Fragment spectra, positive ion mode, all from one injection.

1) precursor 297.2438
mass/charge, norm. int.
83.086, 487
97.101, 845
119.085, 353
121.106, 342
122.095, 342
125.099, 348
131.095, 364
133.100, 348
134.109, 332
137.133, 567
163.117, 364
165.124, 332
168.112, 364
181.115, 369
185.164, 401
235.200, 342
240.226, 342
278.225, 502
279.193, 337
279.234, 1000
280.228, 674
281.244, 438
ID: Tentatively the lipid FA 18:2;O (C18H32O3, [M+H]+). Some main peaks are unassigned, so the spectrum may be mixed. Observed at 335 s.

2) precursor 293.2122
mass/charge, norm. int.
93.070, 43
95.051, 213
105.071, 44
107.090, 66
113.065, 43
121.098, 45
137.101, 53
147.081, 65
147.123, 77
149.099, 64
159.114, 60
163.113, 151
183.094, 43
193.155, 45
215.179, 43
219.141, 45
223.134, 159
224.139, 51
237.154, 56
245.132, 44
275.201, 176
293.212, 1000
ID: Composition C18H29O3+; not identified further. Observed at 336 s.

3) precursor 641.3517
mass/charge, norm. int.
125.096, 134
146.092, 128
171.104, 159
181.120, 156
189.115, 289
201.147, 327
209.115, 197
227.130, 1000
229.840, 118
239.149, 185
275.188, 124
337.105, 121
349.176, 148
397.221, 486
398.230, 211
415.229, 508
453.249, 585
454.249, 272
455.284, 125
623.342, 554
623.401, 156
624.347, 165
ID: Neutral losses: H2O to 623.342. Low-mass fragments fit 146.092 C5H12N3O2+. Formula: undetermined. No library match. Observed at 336 s.

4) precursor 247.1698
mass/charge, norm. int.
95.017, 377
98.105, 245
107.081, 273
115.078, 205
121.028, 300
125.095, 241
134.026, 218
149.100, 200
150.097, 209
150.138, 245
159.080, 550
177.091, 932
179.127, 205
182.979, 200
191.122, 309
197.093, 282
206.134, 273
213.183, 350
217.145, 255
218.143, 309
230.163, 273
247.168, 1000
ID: Neutral losses: H2S to 213.183. Formula: undetermined. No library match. Observed at 337 s.

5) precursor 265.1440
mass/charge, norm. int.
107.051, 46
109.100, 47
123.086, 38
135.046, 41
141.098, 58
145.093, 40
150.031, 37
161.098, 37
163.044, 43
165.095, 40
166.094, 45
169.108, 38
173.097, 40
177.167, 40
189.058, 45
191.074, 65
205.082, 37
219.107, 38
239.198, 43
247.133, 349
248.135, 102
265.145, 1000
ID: Best ion formula, uncertain: C15H21O4+. Observed at 337 s.

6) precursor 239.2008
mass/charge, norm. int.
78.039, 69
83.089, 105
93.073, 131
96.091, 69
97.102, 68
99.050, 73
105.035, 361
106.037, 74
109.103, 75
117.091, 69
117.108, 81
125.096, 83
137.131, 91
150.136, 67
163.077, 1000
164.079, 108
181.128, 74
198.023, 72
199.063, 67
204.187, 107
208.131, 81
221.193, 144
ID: Best ion formula, uncertain: C15H27O2+. Some main peaks are unassigned, so the spectrum may be mixed. Observed at 338 s.

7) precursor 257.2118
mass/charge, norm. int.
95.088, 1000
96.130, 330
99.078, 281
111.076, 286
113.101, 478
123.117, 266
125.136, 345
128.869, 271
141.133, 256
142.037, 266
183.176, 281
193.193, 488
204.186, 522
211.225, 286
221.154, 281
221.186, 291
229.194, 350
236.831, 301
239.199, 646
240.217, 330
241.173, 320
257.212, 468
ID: Composition C15H29O3+; not identified further. A better scan would help confirm this. Some main peaks are unassigned, so the spectrum may be mixed. Observed at 339 s.

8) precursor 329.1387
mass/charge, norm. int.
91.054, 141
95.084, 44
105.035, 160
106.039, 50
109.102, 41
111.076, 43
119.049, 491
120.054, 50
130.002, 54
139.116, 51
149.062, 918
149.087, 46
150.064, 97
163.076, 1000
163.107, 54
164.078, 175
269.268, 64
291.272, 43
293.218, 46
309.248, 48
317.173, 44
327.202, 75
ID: C19H21O5+; most likely C19H20O5 as [M+H]+. No structure assigned. A better scan would help confirm this. Confidence 0.79. Observed at 342 s.
Fragment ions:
  91.054: C7H7+
  105.035: C7H5O+
  109.102: C8H13+
  119.049: C8H7O+
  149.062: C9H9O2+
  163.076: C10H11O2+

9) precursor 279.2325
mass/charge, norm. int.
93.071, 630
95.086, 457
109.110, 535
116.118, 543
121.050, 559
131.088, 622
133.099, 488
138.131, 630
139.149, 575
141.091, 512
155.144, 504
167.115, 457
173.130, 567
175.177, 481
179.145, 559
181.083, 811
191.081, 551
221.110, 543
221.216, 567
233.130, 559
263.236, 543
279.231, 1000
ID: Composition C18H31O2+; not identified further. A better scan would help confirm this. Some main peaks are unassigned, so the spectrum may be mixed. Observed at 344 s.

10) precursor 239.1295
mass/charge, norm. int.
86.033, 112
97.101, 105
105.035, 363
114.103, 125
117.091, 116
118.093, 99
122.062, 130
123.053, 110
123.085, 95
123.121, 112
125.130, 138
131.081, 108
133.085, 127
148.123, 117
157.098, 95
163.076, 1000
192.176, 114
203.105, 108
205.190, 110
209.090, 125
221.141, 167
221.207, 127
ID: C13H19O4+; most likely C13H18O4 as [M+H]+. No structure assigned. Observed at 345 s.

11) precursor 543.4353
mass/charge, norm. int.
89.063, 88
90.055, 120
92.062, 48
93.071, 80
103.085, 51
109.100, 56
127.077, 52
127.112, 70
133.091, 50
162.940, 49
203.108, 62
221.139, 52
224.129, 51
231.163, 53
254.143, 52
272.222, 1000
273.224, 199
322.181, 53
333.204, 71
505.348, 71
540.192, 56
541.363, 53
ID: Best ion formula, uncertain: C30H59N2O6+. A better scan would help confirm this. Confidence 0.84. Observed at 346 s.
Fragment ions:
  90.055: C3H8NO2+
  93.071: C7H9+
  127.077: C7H11O2+
  127.112: C8H15O+
  203.108: C13H15O2+
  224.129: C12H18NO3+
  231.163: C12H23O4+
  272.222: C15H30NO3+
  333.204: C15H29N2O6+

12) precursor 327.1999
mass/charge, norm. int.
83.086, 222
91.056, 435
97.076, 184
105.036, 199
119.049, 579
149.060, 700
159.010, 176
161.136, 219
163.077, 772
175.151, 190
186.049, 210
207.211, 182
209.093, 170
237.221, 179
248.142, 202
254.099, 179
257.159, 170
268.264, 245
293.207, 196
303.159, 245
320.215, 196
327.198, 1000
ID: Low-mass fragments fit 83.086 C6H11+. Ranked ion formulas (unconfirmed): C21H27O3+ (score 0.25, explains 60%). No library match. Observed at 348 s.

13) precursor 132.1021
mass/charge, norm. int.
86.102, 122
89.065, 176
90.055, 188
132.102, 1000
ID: C6H14NO2+; most likely C6H13NO2 as [M+H]+. No structure assigned. Observed at 351 s.

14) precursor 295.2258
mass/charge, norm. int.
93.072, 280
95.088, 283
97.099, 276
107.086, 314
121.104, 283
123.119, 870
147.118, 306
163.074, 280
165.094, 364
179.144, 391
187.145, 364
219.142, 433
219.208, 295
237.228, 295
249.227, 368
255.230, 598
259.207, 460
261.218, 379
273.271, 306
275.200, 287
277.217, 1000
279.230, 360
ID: Composition C18H31O3+; not identified further. A better scan would help confirm this. Observed at 352 s.

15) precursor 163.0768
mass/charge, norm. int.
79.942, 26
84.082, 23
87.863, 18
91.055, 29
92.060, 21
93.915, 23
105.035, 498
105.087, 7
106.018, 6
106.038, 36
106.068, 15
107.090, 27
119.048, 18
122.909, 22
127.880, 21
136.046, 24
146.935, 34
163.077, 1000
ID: C10H11O2+; most likely C10H10O2 as [M+H]+. No structure assigned. Confidence 0.76. Observed at 358 s.
Structure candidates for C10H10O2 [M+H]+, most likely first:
  3-methyl-2,4-benzodioxepine, CC1OC=c2ccccc2=CO1 (0.19)
  Benzoylacetone, CC(=O)CC(=O)c1ccccc1 (0.09)
  Allyl benzoate, C=CCOC(=O)c1ccccc1 (0.08)
  none of these (0.64)
Fragment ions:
  91.055: C7H7+ (C3H4O2 lost)
  105.035: C7H5O+ (C3H6O lost)
  163.077: C10H11O2+ (precursor)

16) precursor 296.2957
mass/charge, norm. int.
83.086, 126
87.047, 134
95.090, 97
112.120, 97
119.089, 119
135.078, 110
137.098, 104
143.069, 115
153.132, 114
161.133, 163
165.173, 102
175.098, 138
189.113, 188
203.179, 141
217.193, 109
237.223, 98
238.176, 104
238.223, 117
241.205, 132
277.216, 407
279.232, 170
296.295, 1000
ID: Neutral losses: C3H9N to 237.223. Low-mass fragments fit 87.047 C4H7O2+, 83.086 C6H11+. Formula: undetermined. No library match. Observed at 359 s.

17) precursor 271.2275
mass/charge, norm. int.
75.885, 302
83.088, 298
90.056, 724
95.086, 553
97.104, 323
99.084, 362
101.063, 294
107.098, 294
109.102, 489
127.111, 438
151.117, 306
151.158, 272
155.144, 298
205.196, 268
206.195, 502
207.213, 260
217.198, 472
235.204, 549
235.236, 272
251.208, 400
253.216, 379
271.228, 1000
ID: Best ion formula, uncertain: C16H31O3+. A better scan would help confirm this. Some main peaks are unassigned, so the spectrum may be mixed. Observed at 362 s.

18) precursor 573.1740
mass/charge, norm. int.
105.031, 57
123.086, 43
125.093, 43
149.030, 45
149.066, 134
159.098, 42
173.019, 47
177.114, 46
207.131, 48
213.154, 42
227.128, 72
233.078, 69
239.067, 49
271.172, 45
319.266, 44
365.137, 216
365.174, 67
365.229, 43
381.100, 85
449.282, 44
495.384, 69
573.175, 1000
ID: Composition C30H30NaO10+; not identified further. Another ion of the same compound would help confirm this. Observed at 364 s.

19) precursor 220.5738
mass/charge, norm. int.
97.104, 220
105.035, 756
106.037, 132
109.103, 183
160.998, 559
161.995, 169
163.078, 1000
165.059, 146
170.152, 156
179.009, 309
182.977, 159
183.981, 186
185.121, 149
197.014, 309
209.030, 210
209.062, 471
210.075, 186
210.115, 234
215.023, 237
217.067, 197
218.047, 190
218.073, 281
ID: Formula: undetermined. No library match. Observed at 371 s.

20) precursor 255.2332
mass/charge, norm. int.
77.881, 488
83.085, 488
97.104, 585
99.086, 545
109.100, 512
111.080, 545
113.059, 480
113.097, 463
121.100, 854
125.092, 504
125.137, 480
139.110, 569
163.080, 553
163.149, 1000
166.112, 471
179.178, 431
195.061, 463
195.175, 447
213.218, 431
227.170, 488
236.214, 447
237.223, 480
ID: Best ion formula, uncertain: C16H31O2+. Some main peaks are unassigned, so the spectrum may be mixed. Observed at 373 s.

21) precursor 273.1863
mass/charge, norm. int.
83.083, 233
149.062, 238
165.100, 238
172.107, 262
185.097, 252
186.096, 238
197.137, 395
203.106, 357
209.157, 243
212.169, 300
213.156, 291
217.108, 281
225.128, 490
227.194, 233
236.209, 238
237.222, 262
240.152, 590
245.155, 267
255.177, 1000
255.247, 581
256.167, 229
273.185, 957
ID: Best ion formula, uncertain: C18H25O2+. Some main peaks are unassigned, so the spectrum may be mixed. Observed at 375 s.

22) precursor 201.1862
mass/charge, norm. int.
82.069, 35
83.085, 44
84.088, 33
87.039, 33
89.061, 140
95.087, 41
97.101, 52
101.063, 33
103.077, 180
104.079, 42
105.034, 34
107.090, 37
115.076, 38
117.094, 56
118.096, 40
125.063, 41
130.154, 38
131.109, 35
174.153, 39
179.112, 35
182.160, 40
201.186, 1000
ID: Best ion formula, uncertain: C12H25O2+. Observed at 375 s.

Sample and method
Organism: Homo sapiens
Acquired on: maXis
Preparation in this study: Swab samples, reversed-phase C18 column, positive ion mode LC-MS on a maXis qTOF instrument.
Sample metadata: material: skin swab, chest; method: C18 column, positive mode, maXis
Data set: Surferbiome Morocco
Accession: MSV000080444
